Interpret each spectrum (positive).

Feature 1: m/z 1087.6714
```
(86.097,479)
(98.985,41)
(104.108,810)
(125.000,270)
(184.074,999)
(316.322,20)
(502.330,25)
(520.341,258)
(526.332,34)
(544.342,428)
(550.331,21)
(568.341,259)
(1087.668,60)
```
Ion formula probably C56H101N2O14P2+. RT 2.9 min.
Fragment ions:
m/z 86.097 C5H12N+
m/z 98.985 H4O4P+
m/z 104.108 C5H14NO+
m/z 125.000 C2H6O4P+
m/z 184.074 C5H15NO4P+
m/z 1087.668 C56H101N2O14P2+ (precursor)

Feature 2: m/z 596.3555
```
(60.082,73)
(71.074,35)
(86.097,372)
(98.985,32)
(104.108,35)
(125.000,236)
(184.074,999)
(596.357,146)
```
Probably PC 20:1;O2, C28H54NO10P, as [M+H]+. RT 2.9 min.
Fragment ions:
m/z 60.082 C3H10N+
m/z 86.097 C5H12N+
m/z 125.000 C2H6O4P+
m/z 184.074 C5H15NO4P+
m/z 596.357 C28H55NO10P+ (precursor)

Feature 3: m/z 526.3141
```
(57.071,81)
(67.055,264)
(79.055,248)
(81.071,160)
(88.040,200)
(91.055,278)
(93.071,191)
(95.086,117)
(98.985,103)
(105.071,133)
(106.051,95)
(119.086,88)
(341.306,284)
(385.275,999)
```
Tentatively the lipid LPS 18:0 (C24H48NO9P, [M+H]+). RT 2.9 min.
Fragment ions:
m/z 57.071 C4H9+
m/z 67.055 C5H7+
m/z 79.055 C6H7+
m/z 81.071 C6H9+
m/z 88.040 C3H6NO2+
m/z 91.055 C7H7+
m/z 93.071 C7H9+
m/z 95.086 C7H11+
m/z 98.985 H4O4P+
m/z 105.071 C8H9+
m/z 106.051 C3H8NO3+
m/z 119.086 C9H11+
m/z 341.306 C21H41O3+
m/z 385.275 C18H42O6P+

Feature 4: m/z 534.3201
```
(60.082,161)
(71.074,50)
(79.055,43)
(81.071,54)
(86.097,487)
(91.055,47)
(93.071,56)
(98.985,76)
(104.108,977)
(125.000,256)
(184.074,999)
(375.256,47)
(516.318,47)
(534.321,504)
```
Probably PC 18:2, C26H48NO8P, as [M+H]+. RT 2.7 min.
Fragment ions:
m/z 60.082 C3H10N+
m/z 79.055 C6H7+
m/z 81.071 C6H9+
m/z 86.097 C5H12N+
m/z 91.055 C7H7+
m/z 93.071 C7H9+
m/z 98.985 H4O4P+
m/z 104.108 C5H14NO+
m/z 125.000 C2H6O4P+
m/z 184.074 C5H15NO4P+
m/z 375.256 C23H35O4+
m/z 534.321 C26H49NO8P+ (precursor)

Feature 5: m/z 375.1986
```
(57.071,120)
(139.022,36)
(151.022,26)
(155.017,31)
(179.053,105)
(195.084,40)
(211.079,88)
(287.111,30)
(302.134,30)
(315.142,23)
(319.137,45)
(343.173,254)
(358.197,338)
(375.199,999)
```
Reads as iron adduct ion (FeC18H38NOCl+). RT 2.9 min.

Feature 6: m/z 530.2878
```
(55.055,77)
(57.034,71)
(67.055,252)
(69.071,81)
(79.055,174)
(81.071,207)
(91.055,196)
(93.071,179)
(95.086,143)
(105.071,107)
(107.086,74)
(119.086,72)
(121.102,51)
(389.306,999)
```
Ion formula probably C26H45NO8P+. RT 2.9 min.
Fragment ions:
m/z 55.055 C4H7+
m/z 57.034 C3H5O+
m/z 67.055 C5H7+
m/z 69.071 C5H9+
m/z 79.055 C6H7+
m/z 81.071 C6H9+
m/z 91.055 C7H7+
m/z 93.071 C7H9+
m/z 95.086 C7H11+
m/z 105.071 C8H9+
m/z 107.086 C8H11+
m/z 119.086 C9H11+
m/z 121.102 C9H13+
m/z 389.306 C25H41O3+

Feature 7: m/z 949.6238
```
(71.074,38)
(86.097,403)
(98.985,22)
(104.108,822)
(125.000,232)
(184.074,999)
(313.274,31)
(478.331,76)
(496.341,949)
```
Fragments with one fitting formula: 104.108 C5H14NO+, 86.097 C5H12N+. Commonly read as 104.108 (choline), though other structures fit. RT 2.9 min.

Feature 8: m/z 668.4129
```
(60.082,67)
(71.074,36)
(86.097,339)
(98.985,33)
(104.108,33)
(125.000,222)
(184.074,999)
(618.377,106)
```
Fragments with one fitting formula: 86.097 C5H12N+, 60.082 C3H10N+. RT 3.0 min.

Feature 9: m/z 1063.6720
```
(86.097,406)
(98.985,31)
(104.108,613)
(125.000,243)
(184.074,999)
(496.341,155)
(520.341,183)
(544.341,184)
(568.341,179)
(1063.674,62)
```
Ion formula probably C54H101N2O14P2+. RT 2.9 min.
Fragment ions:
m/z 86.097 C5H12N+
m/z 104.108 C5H14NO+
m/z 125.000 C2H6O4P+
m/z 184.074 C5H15NO4P+
m/z 1063.674 C54H101N2O14P2+ (precursor)

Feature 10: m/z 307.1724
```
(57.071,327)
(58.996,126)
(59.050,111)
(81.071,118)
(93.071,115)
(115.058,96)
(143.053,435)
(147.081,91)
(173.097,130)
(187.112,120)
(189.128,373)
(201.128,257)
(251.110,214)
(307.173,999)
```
Mass differences fit C4H8 to 251.110. Formula candidates: C18H27O2S+ (score 0.85, explains 94%). If C18H27O2S+: assigned ions: 201.128 C14H17O+, 189.128 C13H17O+, 187.112 C13H15O+, 173.097 C12H13O+, 147.081 C10H11O+, 143.053 C7H11OS+, 115.058 C6H11S+, 93.071 C7H9+, 81.071 C6H9+, 59.050 C3H7O+, 58.996 C2H3S+, 57.071 C4H9+. RT 2.8 min.

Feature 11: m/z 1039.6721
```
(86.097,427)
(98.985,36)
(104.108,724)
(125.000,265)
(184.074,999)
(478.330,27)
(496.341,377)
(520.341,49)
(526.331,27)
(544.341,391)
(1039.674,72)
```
Ion formula probably C52H101N2O14P2+. RT 2.9 min.
Fragment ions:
m/z 86.097 C5H12N+
m/z 104.108 C5H14NO+
m/z 125.000 C2H6O4P+
m/z 184.074 C5H15NO4P+
m/z 1039.674 C52H101N2O14P2+ (precursor)

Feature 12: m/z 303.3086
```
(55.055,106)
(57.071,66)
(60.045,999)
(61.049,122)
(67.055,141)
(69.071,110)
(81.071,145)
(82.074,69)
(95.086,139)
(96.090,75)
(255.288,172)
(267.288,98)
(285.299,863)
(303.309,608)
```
Ion formula probably C18H40NO2+. The selected precursor is its M+1 isotope peak. RT 2.8 min.

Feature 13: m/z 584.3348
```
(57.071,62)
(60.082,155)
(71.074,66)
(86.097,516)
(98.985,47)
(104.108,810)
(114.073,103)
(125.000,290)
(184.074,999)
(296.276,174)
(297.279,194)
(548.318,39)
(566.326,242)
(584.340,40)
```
Tentatively the lipid LPC 22:6;O (C30H50NO8P, [M+H]+). RT 2.7 min.
Fragment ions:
m/z 57.071 C4H9+
m/z 60.082 C3H10N+
m/z 86.097 C5H12N+
m/z 98.985 H4O4P+
m/z 104.108 C5H14NO+
m/z 125.000 C2H6O4P+
m/z 184.074 C5H15NO4P+
m/z 297.279 C19H37O2+
m/z 566.326 C30H49NO7P+ (H2O lost)
m/z 584.340 C30H51NO8P+ (precursor)

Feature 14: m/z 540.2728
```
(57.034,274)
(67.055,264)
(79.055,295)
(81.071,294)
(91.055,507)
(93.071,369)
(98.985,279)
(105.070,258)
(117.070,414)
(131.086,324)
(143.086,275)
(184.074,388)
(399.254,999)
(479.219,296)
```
Fragments with one fitting formula: 143.086 C11H11+, 131.086 C10H11+, 117.070 C9H9+, 105.070 C8H9+, 93.071 C7H9+, 91.055 C7H7+, 81.071 C6H9+, 79.055 C6H7+, 67.055 C5H7+, 57.034 C3H5O+. Commonly read as 91.055 (benzyl or tropylium), though other structures fit. Formula candidates: C32H39NNaO5+ (score 0.14, explains 91%). RT 2.7 min.

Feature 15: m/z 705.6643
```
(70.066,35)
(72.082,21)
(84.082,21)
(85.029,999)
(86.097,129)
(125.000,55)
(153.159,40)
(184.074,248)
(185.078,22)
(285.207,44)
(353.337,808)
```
Possibly a dimer of the ion at 353.337. Fragments with one fitting formula: 86.097 C5H12N+, 85.029 C4H5O2+. RT 2.7 min.

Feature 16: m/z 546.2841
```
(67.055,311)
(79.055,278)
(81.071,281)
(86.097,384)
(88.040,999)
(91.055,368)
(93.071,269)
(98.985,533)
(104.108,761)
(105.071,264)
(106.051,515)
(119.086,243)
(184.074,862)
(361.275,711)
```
Probably LPS 20:4, C26H44NO9P, as [M+H]+. RT 3.0 min.
Fragment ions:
m/z 67.055 C5H7+
m/z 79.055 C6H7+
m/z 81.071 C6H9+
m/z 86.097 C5H12N+
m/z 88.040 C3H6NO2+
m/z 91.055 C7H7+
m/z 93.071 C7H9+
m/z 98.985 H4O4P+
m/z 104.108 C5H14NO+
m/z 105.071 C8H9+
m/z 106.051 C3H8NO3+
m/z 119.086 C9H11+
m/z 184.074 C5H15NO4P+
m/z 361.275 C23H37O3+

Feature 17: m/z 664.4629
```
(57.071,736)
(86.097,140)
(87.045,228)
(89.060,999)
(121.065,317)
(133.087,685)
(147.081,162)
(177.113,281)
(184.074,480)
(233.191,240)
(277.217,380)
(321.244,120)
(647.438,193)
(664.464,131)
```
Formula candidates: C34H66NO11+ (score 0.88, explains 89%). If C34H66NO11+: fragments: 321.244 C20H33O3+, 277.217 C18H29O2+, 233.191 C16H25O+, 177.113 C8H17O4+, 147.081 C10H11O+, 133.087 C6H13O3+, 121.065 C8H9O+, 89.060 C4H9O2+, 87.045 C4H7O2+, 57.071 C4H9+. RT 3.0 min.

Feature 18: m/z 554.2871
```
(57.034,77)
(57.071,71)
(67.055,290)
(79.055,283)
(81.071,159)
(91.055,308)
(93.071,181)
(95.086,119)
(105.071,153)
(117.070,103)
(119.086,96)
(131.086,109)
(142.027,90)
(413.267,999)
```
Ion formula probably C28H45NO8P+. Another ion of the same compound would help confirm this. RT 2.9 min.
Fragment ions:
m/z 57.034 C3H5O+
m/z 57.071 C4H9+
m/z 67.055 C5H7+
m/z 79.055 C6H7+
m/z 81.071 C6H9+
m/z 91.055 C7H7+
m/z 93.071 C7H9+
m/z 95.086 C7H11+
m/z 105.071 C8H9+
m/z 117.070 C9H9+
m/z 119.086 C9H11+
m/z 131.086 C10H11+
m/z 142.027 C2H9NO4P+

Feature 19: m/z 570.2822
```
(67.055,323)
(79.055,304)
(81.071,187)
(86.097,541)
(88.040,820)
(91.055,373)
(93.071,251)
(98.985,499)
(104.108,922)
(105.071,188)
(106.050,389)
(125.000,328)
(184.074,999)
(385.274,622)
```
Tentatively the lipid LPS 22:6 (C28H44NO9P, [M+H]+). RT 2.9 min.
Fragment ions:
m/z 67.055 C5H7+
m/z 79.055 C6H7+
m/z 81.071 C6H9+
m/z 86.097 C5H12N+
m/z 88.040 C3H6NO2+
m/z 91.055 C7H7+
m/z 93.071 C7H9+
m/z 98.985 H4O4P+
m/z 104.108 C5H14NO+
m/z 105.071 C8H9+
m/z 106.050 C3H8NO3+
m/z 125.000 C2H6O4P+
m/z 184.074 C5H15NO4P+

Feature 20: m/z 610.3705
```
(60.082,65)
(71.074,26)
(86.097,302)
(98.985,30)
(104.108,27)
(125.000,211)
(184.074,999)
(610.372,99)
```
Tentatively the lipid PC 21:1;O2 (C29H56NO10P, [M+H]+). RT 3.0 min.
Fragment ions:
m/z 60.082 C3H10N+
m/z 86.097 C5H12N+
m/z 125.000 C2H6O4P+
m/z 184.074 C5H15NO4P+
m/z 610.372 C29H57NO10P+ (precursor)

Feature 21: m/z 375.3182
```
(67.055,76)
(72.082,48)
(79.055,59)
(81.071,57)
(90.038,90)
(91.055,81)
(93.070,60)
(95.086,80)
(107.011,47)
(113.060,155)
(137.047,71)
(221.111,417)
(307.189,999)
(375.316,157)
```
Fragments with one fitting formula: 137.047 C5H5N4O+, 113.060 C6H9O2+, 95.086 C7H11+, 93.070 C7H9+, 91.055 C7H7+, 81.071 C6H9+, 79.055 C6H7+, 67.055 C5H7+. RT 2.8 min.

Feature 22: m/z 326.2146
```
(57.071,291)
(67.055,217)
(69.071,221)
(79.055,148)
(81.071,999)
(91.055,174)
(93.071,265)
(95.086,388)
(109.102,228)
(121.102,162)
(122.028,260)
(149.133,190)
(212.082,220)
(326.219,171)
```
[M+H]+ of C18H31NO2S; best candidate, uncertain: S-farnesylcysteine, CC(C)=CCCC(C)=CCCC(C)=CCSCC(N)C(=O)O. RT 2.8 min.
Structure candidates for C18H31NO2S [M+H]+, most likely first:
S-farnesylcysteine, CC(C)=CCCC(C)=CCCC(C)=CCSCC(N)C(=O)O, p=0.66
CC(C)=CCCC(C)=CCCC(C)=CCNC(CS)C(=O)O, p=0.08
none of these, p=0.26
Fragment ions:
m/z 57.071 C4H9+
m/z 67.055 C5H7+
m/z 69.071 C5H9+
m/z 79.055 C6H7+
m/z 81.071 C6H9+
m/z 91.055 C7H7+
m/z 93.071 C7H9+
m/z 95.086 C7H11+
m/z 109.102 C8H13+
m/z 121.102 C9H13+
m/z 122.028 C3H8NO2S+
m/z 149.133 C11H17+
m/z 326.219 C18H32NO2S+ (precursor)

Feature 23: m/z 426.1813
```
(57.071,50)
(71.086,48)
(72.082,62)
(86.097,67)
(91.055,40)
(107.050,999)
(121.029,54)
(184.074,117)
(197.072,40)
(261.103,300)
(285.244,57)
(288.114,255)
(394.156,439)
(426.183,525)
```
Ion formula probably C26H24N3O3+. RT 2.9 min.
Structure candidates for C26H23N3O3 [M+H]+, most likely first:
COC1(Cc2ccc(O)cc2)N=C2C=NC(c3ccccc3)=CN2C1c1ccc(O)cc1 (in silico), p=0.16
none of these, p=0.84
Fragment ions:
m/z 57.071 C4H9+
m/z 71.086 C5H11+
m/z 72.082 C4H10N+
m/z 86.097 C5H12N+
m/z 107.050 C7H7O+
m/z 121.029 C7H5O2+
m/z 261.103 C17H13N2O+
m/z 288.114 C18H14N3O+
m/z 394.156 C25H20N3O2+ (CH4O lost)
m/z 426.183 C26H24N3O3+ (precursor)

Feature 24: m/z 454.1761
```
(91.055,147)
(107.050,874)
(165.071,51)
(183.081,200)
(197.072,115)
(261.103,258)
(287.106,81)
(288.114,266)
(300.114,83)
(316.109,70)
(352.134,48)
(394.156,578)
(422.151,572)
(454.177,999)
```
Ion C27H24N3O4+, likely [M+H]+ of C27H23N3O4; structure open. RT 2.8 min.
Structure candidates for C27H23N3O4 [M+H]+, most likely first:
COC1(Cc2ccc(O)cc2)N=C2C(Cc3ccccc3)=NC(c3ccc(O)cc3)=CN2C1=O (in silico), p=0.20
none of these, p=0.80
Fragment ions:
m/z 91.055 C7H7+
m/z 107.050 C7H7O+
m/z 165.071 C13H9+
m/z 183.081 C13H11O+
m/z 197.072 C12H9N2O+
m/z 261.103 C17H13N2O+
m/z 288.114 C18H14N3O+
m/z 300.114 C19H14N3O+
m/z 316.109 C19H14N3O2+
m/z 352.134 C24H18NO2+
m/z 394.156 C25H20N3O2+ (C2H4O2 lost)
m/z 422.151 C26H20N3O3+ (CH4O lost)
m/z 454.177 C27H24N3O4+ (precursor)

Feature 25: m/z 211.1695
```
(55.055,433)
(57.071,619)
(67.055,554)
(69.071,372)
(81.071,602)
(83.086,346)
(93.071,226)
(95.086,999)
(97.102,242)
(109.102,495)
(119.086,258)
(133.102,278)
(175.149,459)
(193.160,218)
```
Probably FA 13:1;O, C13H24O3, as [M+H-H2O]+. RT 2.7 min.
Fragment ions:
m/z 55.055 C4H7+
m/z 57.071 C4H9+
m/z 67.055 C5H7+
m/z 69.071 C5H9+
m/z 81.071 C6H9+
m/z 83.086 C6H11+
m/z 93.071 C7H9+
m/z 95.086 C7H11+
m/z 97.102 C7H13+
m/z 109.102 C8H13+
m/z 133.102 C10H13+ (C3H10O2 lost)
m/z 175.149 C13H19+ (2 H2O lost)
m/z 193.160 C13H21O+ (H2O lost)

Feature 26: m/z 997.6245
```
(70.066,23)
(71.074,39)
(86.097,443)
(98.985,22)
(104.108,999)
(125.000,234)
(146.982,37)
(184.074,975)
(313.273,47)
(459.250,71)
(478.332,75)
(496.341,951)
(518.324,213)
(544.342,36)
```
Fragments with one fitting formula: 104.108 C5H14NO+, 86.097 C5H12N+. Commonly read as 104.108 (choline), though other structures fit. RT 2.9 min.

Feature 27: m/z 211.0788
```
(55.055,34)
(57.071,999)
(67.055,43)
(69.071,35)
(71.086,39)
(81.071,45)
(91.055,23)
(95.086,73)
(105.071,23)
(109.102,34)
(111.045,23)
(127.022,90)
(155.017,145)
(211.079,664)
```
Ion formula probably C11H15O2S+. RT 2.8 min.
Fragment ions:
m/z 57.071 C4H9+
m/z 67.055 C5H7+
m/z 81.071 C6H9+
m/z 95.086 C7H11+
m/z 127.022 C6H7OS+ (C5H8O lost)
m/z 155.017 C7H7O2S+ (C4H8 lost)
m/z 211.079 C11H15O2S+ (precursor)

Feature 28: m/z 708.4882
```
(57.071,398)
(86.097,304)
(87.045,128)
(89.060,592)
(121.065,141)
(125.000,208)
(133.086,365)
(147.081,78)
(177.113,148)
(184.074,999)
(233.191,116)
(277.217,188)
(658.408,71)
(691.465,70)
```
Fragments with one fitting formula: 121.065 C8H9O+, 89.060 C4H9O2+, 87.045 C4H7O2+, 86.097 C5H12N+, 57.071 C4H9+. Commonly read as 89.060 (polyethylene glycol unit), though other structures fit. RT 3.0 min.

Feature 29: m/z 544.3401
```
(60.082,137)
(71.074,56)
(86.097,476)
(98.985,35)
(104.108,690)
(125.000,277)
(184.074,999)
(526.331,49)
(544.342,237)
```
Ion formula probably C26H52NNaO7P+. Another ion of the same compound would help confirm this. RT 2.9 min.
Fragment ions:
m/z 60.082 C3H10N+
m/z 86.097 C5H12N+
m/z 104.108 C5H14NO+
m/z 526.331 C26H50NNaO6P+ (H2O lost)
m/z 544.342 C26H52NNaO7P+ (precursor)

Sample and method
Sample origin: Mus musculus
Acquired on: Q Exactive Plus
Sample metadata: health: influenza; material: lung tissue; method: C8 reverse phase, positive polarity, ddMS2, Q Exactive Plus; treatment: influenza A virus infection; latitude and longitude as deposited: 35.19 N, 97.44 W; extract: methanol-water then dichloromethane-methanol
Title: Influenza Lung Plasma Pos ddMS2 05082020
